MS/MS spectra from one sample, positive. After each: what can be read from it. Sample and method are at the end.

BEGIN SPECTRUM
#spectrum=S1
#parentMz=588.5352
  123.040 (2.6)
  158.961 (2.1)
  181.080 (1.7)
  216.918 (2.4)
  226.948 (2.3)
  264.268 (20.4) C18H34N+
  282.279 (1.5) C18H36NO+
  292.296 (1.6) C20H38N+
  585.470 (1.6)
  588.531 (100.0) precursor
END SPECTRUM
Probably Cer 38:4;O2, C38H69NO3, as [M+H]+. A better scan would help confirm this. Eluted at 673 s.

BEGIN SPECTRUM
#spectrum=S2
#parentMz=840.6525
  193.081 (0.6)
  646.607 (0.6) C42H80NO3+ (C6H10O7 lost)
  664.619 (0.9) C42H82NO4+ (C6H8O6 lost)
  840.652 (100.0) precursor
END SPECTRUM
Tentatively the lipid HexCer 42:3;O4 (C48H89NO10, [M+H]+). A better scan would help confirm this. Eluted at 666 s.

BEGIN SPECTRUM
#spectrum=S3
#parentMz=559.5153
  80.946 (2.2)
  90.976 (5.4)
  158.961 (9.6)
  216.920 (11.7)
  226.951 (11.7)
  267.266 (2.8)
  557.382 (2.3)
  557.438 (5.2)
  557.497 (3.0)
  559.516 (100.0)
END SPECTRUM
Likely inorganic or metal-containing ion. Eluted at 673 s.

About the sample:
Sample origin: Mus musculus
Mass spectrometer: maXis
Sample metadata: time: day 15; extract: 50% methanol; treatment: Salmonella infection; health: unhealthy (Salmonella infected); sex: female; material: feces; method: C18 reverse phase, positive ESI, Bruker maXis Impact
Project: SEED - Mouse Fecal Samples
